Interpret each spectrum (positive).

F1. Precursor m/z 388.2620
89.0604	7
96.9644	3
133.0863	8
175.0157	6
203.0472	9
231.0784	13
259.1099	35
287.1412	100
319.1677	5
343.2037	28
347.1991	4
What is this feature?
Likely formula C20H35O4P ([M+NH4]+, ion C20H39NO4P+). It comes off at 2.6 min. Collision energy 27.5.
Peak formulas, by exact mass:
  175.0157 = C6H8O4P+
  203.0472 = C8H12O4P+
  231.0784 = C10H16O4P+
  259.1099 = C12H20O4P+
  287.1412 = C14H24O4P+
  343.2037 = C18H32O4P+

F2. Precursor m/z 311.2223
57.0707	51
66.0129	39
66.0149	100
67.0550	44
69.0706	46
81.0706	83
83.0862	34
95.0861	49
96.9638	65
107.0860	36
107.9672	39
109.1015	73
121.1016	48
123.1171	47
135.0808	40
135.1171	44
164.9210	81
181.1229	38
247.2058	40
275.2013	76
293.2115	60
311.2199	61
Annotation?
Neutral losses: 2 H2O to 275.2013. Small ions: 135.0808 C9H11O+, 109.1015 C8H13+, 107.0860 C8H11+, 95.0861 C7H11+, 83.0862 C6H11+, 81.0706 C6H9+, 69.0706 C5H9+, 67.0550 C5H7+, 57.0707 C4H9+. It comes off at 2.5 min. Collision energy 27.5.

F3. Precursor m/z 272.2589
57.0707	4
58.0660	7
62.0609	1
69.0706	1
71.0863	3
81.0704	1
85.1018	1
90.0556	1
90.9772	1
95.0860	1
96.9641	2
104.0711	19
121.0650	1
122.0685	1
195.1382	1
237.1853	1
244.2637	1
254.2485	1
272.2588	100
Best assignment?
Tentatively 2-(Dodecyldimethylammonio)acetate, CCCCCCCCCCCC[N+](C)(C)CC(=O)[O-] or a related isomer (C16H33NO2, [M+H]+). Class: Carboxylic acids and derivatives. It comes off at 2.6 min. Collision energy 27.5.
Peak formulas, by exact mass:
  57.0707 = C4H9+
  58.0660 = C3H8N+
  62.0609 = C2H8NO+
  71.0863 = C5H11+
  85.1018 = C6H13+
  95.0860 = C7H11+
  104.0711 = C4H10NO2+
  272.2588 = C16H34NO2+ (precursor)
Chance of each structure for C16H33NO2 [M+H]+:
  2-(Dodecyldimethylammonio)acetate, CCCCCCCCCCCC[N+](C)(C)CC(=O)[O-] (68%)
  none of these (32%)

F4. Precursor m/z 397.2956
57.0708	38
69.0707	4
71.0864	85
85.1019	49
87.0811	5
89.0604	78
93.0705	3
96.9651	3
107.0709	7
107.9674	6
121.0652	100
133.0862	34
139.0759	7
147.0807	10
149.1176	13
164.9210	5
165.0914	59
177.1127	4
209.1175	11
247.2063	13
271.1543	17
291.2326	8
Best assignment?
Tentatively nonoxynol 4, CCCCCCCCCc1ccc(OCCOCCOCCOCCO)cc1 or a related isomer (C23H40O5, [M+H]+). It comes off at 2.6 min. Collision energy 27.5.
Peak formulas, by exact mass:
  57.0708 = C4H9+
  69.0707 = C5H9+
  71.0864 = C5H11+
  85.1019 = C6H13+
  87.0811 = C5H11O+
  107.0709 = C4H11O3+
  121.0652 = C8H9O+
  139.0759 = C8H11O2+
  147.0807 = C10H11O+
  149.1176 = C7H17O3+
  165.0914 = C10H13O2+
  209.1175 = C12H17O3+
  247.2063 = C17H27O+
  291.2326 = C19H31O2+
Chance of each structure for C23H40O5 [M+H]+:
  CCCCCCC(C)(C)c1ccc(OCCOCCOCCOCCO)cc1 (17%)
  nonoxynol 4, CCCCCCCCCc1ccc(OCCOCCOCCOCCO)cc1 (15%)
  none of these (68%)

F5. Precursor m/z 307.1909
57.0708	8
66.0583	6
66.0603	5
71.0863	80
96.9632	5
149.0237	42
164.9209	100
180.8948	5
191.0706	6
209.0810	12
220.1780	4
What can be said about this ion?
Likely formula C18H26O4 ([M+H]+, ion C18H27O4+). Class: Benzene and substituted derivatives. It comes off at 2.6 min. Collision energy 27.5.
Peak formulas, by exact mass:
  57.0708 = C4H9+
  71.0863 = C5H11+
  149.0237 = C8H5O3+
  191.0706 = C11H11O3+
  209.0810 = C11H13O4+
Chance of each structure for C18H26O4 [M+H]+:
  2-O-heptyl 1-O-propyl benzene-1,2-dicarboxylate, CCCCCCCOC(=O)c1ccccc1C(=O)OCCC (6%)
  Dipentyl phthalate, CCCCCOC(=O)c1ccccc1C(=O)OCCCCC (4%)
  Diisopentyl phthalate, CC(C)CCOC(=O)c1ccccc1C(=O)OCCC(C)C (4%)
  Ethyl decyl phthalate, CCCCCCCCOC(=O)c1ccccc1C(=O)OCC (4%)
  1-O-ethyl 2-O-(2-ethylhexyl) benzene-1,2-dicarboxylate, CCCCC(CC)COC(=O)c1ccccc1C(=O)OCC (4%)
  none of these (78%)

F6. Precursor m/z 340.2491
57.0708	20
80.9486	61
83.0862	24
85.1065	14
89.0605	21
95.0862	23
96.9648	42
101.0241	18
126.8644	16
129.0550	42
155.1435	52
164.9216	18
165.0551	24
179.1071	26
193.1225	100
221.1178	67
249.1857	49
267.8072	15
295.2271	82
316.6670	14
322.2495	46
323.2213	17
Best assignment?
Ion formula probably C19H34NO4+. It comes off at 2.5 min. Collision energy 27.5.

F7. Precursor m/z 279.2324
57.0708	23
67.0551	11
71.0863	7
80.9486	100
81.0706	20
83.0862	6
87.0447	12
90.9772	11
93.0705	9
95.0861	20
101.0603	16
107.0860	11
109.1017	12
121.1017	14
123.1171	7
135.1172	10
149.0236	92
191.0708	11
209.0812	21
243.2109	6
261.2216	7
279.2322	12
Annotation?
Composition C18H31O2+; not identified further. This scan alone may not settle the call. Much of the strong signal is not assigned to this ion. The spectrum may be mixed. It comes off at 2.6 min. Collision energy 27.5.

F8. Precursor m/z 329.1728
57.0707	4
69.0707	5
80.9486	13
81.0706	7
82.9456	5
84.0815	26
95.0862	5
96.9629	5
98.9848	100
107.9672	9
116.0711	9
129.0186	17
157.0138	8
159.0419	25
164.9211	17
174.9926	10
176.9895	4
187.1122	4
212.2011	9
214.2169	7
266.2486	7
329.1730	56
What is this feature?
Small ions: 116.0711 C5H10NO2+, 84.0815 C5H10N+, 81.0706 C6H9+. Possible markers: 84.0815 (lysine or pipecolate immonium). The spectrum may be mixed. It comes off at 2.6 min. Collision energy 27.5.

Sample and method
Source: Homo sapiens
Instrument: Thermo Q Exactive Orbitrap
Preparation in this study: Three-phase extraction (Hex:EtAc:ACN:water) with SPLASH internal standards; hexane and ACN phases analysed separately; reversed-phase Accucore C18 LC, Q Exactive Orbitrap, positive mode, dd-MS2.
Material: adipose tissue
Clinical group: healthy
Extract: hexane phase (neutral lipids)
Sample metadata: chromatography: Reversed phase; Thermo Accucore C18 (150 x 2.1mm,2.6um); extraction phase: HEX
Title: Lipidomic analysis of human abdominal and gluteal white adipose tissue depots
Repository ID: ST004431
